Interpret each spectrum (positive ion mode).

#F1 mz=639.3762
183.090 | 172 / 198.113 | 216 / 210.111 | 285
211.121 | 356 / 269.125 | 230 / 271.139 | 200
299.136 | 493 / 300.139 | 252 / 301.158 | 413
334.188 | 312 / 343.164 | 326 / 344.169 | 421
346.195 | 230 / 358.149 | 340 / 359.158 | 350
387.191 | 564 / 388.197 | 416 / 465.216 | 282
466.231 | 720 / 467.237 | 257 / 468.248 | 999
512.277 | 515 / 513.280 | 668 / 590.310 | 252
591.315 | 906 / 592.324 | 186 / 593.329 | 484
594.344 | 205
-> Ion C35H51N4O7+, likely [M+H]+ of C35H50N4O7; structure open. A better scan would help confirm this. RT = 176 s.
Annotated peaks: 593.329: C33H45N4O6+ (C2H6O lost); 591.315: C33H43N4O6+ (C2H8O lost); 513.280: C30H41O7+; 512.277: C33H38NO4+; 468.248: C26H34N3O5+; 466.231: C26H32N3O5+; 388.197: C21H28N2O5+•; 359.158: C19H23N2O5+; 358.149: C19H22N2O5+•; 346.195: C15H28N3O6+; 344.169: C16H26NO7+; 343.164: C19H23N2O4+; 334.188: C21H24N3O+; 301.158: C22H21O+; 299.136: C17H19N2O3+; 271.139: C11H19N4O4+; 269.125: C16H17N2O2+; 211.121: C14H15N2+; 210.111: C11H16NO3+; 198.113: C13H14N2+•; 183.090: C12H11N2+

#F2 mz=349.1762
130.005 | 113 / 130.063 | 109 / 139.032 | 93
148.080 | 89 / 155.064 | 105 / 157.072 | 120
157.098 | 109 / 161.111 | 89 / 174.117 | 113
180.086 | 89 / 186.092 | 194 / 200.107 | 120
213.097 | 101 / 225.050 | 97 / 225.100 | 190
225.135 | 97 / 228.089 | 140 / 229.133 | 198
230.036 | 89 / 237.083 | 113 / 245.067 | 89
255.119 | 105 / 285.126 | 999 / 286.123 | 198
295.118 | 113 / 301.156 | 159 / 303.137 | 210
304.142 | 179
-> Ion formula probably C18H25N2O5+. A better scan would help confirm this. RT = 176 s

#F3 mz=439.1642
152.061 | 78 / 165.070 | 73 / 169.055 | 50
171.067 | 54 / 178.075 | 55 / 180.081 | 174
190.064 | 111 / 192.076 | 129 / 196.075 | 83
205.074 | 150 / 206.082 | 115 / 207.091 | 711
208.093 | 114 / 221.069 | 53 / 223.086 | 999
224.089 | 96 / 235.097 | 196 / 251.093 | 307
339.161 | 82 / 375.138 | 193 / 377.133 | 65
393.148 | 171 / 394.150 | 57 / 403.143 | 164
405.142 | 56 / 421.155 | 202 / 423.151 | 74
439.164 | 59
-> Ion C22H24ClN6O2+, likely [M+H]+ of C22H23ClN6O2; structure open. RT = 180 s.
Annotated peaks: 439.164: C22H24ClN6O2+ precursor; 251.093: C13H16ClN2O+; 221.069: C14H9N2O+; 206.082: C14H10N2+•; 205.074: C14H9N2+; 196.075: C13H10NO+; 190.064: C14H8N+; 171.067: C8H12ClN2+
Possible structures for C22H23ClN6O2 [M+H]+ (probability): CCCC(O)c1nc(Cl)c(CO)n1Cc1ccc(-c2ccccc2-c2nn[nH]n2)cc1 (11%); CCCCc1nc(Cl)c(CO)n1Cc1ccc(-c2ccccc2-c2nnnn2O)cc1 (4%); something else (85%)

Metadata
Organism: Homo sapiens
MS platform: maXis
Study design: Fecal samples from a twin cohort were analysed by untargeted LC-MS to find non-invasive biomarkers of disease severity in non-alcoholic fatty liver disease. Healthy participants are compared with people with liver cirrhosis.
Sample metadata: extract: methanol-water (1:1); method: reverse phase C18, ESI positive, maXis II; material: feces; clinical group: liver cirrhosis
Dataset: twin study
Tags: fecal, NAFLD, twins
